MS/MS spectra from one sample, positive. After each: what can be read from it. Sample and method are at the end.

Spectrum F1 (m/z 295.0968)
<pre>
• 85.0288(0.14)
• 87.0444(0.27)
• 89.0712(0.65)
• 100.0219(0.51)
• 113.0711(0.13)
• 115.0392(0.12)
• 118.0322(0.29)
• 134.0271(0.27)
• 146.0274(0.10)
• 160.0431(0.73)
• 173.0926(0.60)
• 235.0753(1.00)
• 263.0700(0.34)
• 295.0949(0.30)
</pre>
Neutral losses: CH4O to 263.0700, C2H4O2 to 235.0753. By mass alone: 173.0926 C7H13N2O3+, 115.0392 C5H7O3+, 113.0711 C5H9N2O+, 89.0712 C3H9N2O+, 87.0444 C4H7O2+, 85.0288 C4H5O2+. Candidate ion formulas, none certain: C10H19N2O6S+, score 0.12. It comes off at 0.9 min.

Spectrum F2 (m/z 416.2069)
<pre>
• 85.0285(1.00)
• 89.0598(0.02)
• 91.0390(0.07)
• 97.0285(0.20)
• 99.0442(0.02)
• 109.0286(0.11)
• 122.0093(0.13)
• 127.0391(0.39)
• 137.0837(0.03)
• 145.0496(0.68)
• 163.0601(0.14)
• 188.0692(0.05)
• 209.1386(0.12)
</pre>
Candidate ion formulas, none certain: C23H30NO6+, score 0.85. If C23H30NO6+: peaks explained: 209.1386 C9H21O5+, 163.0601 C6H11O5+, 145.0496 C6H9O4+, 127.0391 C6H7O3+, 122.0093 C2H4NO5+, 109.0286 C6H5O2+, 97.0285 C5H5O2+, 91.0390 C3H7O3+, 85.0285 C4H5O2+. It comes off at 1.0 min.

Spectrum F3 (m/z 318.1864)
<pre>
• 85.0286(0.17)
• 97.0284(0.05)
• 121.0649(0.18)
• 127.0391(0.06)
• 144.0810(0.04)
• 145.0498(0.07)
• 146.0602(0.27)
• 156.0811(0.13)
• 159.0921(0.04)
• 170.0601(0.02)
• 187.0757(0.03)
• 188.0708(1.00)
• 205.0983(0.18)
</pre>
By mass alone: 156.0811 C11H10N+, 127.0391 C6H7O3+, 121.0649 C8H9O+, 97.0284 C5H5O2+, 85.0286 C4H5O2+. It comes off at 1.1 min.

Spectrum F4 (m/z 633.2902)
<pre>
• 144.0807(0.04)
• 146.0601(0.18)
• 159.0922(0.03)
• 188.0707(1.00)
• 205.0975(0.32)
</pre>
Candidate ion formulas, none certain: C32H42N4NaO8+, score 0.14. It comes off at 1.1 min.

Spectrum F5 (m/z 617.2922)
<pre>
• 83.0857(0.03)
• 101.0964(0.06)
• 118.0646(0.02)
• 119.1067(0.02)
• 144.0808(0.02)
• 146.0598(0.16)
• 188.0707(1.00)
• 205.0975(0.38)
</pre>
By mass alone: 101.0964 C6H13O+. Candidate ion formulas, none certain: C28H45N2O13+, score 0.39. It comes off at 1.2 min.

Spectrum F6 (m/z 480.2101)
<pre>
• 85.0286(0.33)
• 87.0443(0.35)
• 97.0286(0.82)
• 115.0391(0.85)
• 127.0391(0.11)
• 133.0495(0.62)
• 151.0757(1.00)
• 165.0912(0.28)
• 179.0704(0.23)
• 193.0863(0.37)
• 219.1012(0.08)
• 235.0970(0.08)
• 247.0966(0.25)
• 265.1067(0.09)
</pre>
Tentatively COc1cc(CCOC2OC(COC3OCC(O)(CO)C3O)C(O)C(O)C2O)ccc1O or a related isomer (C20H30O12, [M+NH4]+). It comes off at 1.4 min.
Chance of each structure for C20H30O12 [M+NH4]+: COc1cc(CCOC2OC(COC3OCC(O)(CO)C3O)C(O)C(O)C2O)ccc1O (0.14); COc1cc(CCO)ccc1OC1OC(COC2OCC(O)(CO)C2O)C(O)C(O)C1O (0.05); other (0.81)
Peak formulas, by exact mass: 85.0286: C4H5O2+; 87.0443: C4H7O2+; 97.0286: C5H5O2+; 115.0391: C5H7O3+; 127.0391: C6H7O3+; 133.0495: C5H9O4+; 151.0757: C9H11O2+; 165.0912: C10H13O2+; 179.0704: C10H11O3+; 193.0863: C11H13O3+; 219.1012: C13H15O3+; 235.0970: C13H15O4+; 247.0966: C14H15O4+

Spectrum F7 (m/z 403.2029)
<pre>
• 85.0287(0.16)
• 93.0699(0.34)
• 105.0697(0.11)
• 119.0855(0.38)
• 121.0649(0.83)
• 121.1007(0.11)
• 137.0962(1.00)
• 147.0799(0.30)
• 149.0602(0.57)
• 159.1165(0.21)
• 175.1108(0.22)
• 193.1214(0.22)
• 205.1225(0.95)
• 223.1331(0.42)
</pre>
By mass alone: 159.1165 C12H15+, 137.0962 C9H13O+, 121.1007 C9H13+, 121.0649 C8H9O+, 119.0855 C9H11+, 105.0697 C8H9+, 93.0699 C7H9+, 85.0287 C4H5O2+. It comes off at 1.7 min.

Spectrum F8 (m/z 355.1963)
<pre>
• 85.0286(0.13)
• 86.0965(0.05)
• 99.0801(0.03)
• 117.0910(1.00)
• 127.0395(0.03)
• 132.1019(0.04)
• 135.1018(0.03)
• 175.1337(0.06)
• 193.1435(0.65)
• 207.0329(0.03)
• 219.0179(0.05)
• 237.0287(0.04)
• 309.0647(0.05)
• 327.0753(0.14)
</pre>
Likely formula C15H30O9 ([M+H]+, ion C15H31O9+). It comes off at 1.7 min.
Peak formulas, by exact mass: 85.0286: C4H5O2+; 117.0910: C6H13O2+; 175.1337: C9H19O3+ loss of C6H12O6; 193.1435: C9H21O4+ loss of C6H10O5

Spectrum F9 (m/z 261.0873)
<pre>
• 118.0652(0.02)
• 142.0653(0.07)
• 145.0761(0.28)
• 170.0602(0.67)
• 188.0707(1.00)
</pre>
Likely O=C(O)C1Cc2c([nH]c3ccccc23)C(C(=O)O)N1 (C13H12N2O4, [M+H]+). It comes off at 1.7 min.
Chance of each structure for C13H12N2O4 [M+H]+: O=C(O)C1Cc2c([nH]c3ccccc23)C(C(=O)O)N1 (0.73); other (0.27)
Peak formulas, by exact mass: 142.0653: C10H8N+ loss of C3H5NO4; 145.0761: C9H9N2+ loss of C4H4O4; 170.0602: C11H8NO+ loss of C2H5NO3; 188.0707: C11H10NO2+ loss of C2H3NO2

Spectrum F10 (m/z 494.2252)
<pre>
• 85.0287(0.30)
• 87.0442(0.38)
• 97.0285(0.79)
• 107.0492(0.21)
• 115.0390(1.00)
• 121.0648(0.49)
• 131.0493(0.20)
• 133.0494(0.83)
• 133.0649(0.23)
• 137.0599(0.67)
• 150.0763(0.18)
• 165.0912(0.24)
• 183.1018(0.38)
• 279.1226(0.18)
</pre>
By mass alone: 165.0912 C10H13O2+, 150.0763 C5H12NO4+, 137.0599 C8H9O2+, 121.0648 C8H9O+, 115.0390 C5H7O3+, 107.0492 C7H7O+, 97.0285 C5H5O2+, 87.0442 C4H7O2+, 85.0287 C4H5O2+. It comes off at 1.8 min.

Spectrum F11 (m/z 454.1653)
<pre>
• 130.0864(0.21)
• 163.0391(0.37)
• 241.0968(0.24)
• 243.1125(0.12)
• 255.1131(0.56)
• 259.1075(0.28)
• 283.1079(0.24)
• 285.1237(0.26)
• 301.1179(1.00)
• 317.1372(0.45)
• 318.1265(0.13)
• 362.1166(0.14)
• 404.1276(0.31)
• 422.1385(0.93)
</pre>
Neutral losses: CH4O to 422.1385. By mass alone: 130.0864 C6H12NO2+. Candidate ion formulas, none certain: C20H28N3O7S+, score 0.19. It comes off at 2.1 min.

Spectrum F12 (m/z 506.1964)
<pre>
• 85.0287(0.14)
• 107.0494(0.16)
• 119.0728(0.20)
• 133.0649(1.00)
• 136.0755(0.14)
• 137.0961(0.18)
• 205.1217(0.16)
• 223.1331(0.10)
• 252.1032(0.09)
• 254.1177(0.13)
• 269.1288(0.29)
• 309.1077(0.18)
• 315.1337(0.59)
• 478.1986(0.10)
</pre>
By mass alone: 137.0961 C9H13O+, 136.0755 C8H10NO+, 107.0494 C7H7O+, 85.0287 C4H5O2+. Candidate ion formulas, none certain: C24H32N3O7S+, score 0.46. It comes off at 2.1 min.

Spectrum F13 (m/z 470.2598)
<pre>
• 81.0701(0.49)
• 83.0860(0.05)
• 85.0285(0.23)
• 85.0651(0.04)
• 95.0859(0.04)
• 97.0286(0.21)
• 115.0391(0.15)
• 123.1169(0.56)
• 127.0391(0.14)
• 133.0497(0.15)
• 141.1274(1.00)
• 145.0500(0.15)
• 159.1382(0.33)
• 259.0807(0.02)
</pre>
Best ion formula, uncertain: C20H40NO11+. It comes off at 2.2 min.
Peak formulas, by exact mass: 81.0701: C6H9+; 83.0860: C6H11+; 85.0285: C4H5O2+; 85.0651: C5H9O+; 95.0859: C7H11+; 97.0286: C5H5O2+; 115.0391: C5H7O3+; 123.1169: C9H15+; 127.0391: C6H7O3+; 133.0497: C5H9O4+; 141.1274: C9H17O+; 145.0500: C6H9O4+; 159.1382: C9H19O2+

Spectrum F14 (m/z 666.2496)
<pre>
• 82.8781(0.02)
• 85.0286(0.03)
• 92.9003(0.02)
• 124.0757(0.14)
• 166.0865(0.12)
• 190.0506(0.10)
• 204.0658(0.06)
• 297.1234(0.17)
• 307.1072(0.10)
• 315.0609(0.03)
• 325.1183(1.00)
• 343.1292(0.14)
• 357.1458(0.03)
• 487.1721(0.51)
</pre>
By mass alone: 166.0865 C9H12NO2+, 124.0757 C7H10NO+. It comes off at 2.2 min.

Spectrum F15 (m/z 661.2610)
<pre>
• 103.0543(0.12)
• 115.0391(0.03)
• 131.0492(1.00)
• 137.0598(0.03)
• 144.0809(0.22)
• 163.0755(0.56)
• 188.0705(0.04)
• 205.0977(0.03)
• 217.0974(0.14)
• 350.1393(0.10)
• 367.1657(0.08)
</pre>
By mass alone: 144.0809 C10H10N+, 103.0543 C8H7+. Candidate ion formulas, none certain: C32H41N2O13+, score 0.33. It comes off at 2.3 min.

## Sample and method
Sample origin: Cucumis melo
MS platform: Q Exactive
Sample: treatment: Bacillus FZB42; material: leaf 5
Study: bacterized plants
Repository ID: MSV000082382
